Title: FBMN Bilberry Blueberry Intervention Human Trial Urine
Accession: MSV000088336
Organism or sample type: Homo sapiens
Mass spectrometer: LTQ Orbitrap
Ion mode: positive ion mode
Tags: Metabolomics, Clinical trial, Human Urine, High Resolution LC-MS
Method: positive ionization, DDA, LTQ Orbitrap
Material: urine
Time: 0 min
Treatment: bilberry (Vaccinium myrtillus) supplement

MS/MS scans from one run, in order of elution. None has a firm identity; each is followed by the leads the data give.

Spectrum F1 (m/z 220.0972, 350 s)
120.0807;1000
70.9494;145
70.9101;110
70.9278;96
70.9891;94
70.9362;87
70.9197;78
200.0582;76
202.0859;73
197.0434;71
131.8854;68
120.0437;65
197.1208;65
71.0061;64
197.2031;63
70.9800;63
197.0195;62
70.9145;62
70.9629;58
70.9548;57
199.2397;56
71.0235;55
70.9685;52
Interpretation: Tentative formulas, best first: C12H14NO3+ (25% of fragment height).

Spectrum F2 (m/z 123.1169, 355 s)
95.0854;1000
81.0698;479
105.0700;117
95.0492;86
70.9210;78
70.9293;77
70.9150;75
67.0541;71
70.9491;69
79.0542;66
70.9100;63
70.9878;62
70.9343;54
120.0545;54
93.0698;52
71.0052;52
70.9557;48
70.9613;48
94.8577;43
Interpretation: Composition C9H15+; not identified further. A better scan would help confirm this. Confidence 0.96.
Fragment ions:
95.0854: C7H11+ (C2H4 lost)
93.0698: C7H9+ (C2H6 lost)
81.0698: C6H9+ (C3H6 lost)
79.0542: C6H7+ (C3H8 lost)
67.0541: C5H7+ (C4H8 lost)

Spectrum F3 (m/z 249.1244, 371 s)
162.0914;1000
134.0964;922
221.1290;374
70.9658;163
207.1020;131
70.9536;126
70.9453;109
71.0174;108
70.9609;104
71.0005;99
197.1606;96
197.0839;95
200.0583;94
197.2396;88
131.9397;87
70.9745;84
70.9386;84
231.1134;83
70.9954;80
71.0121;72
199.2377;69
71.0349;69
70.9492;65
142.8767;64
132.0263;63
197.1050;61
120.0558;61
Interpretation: Neutral losses: CO to 221.1290.
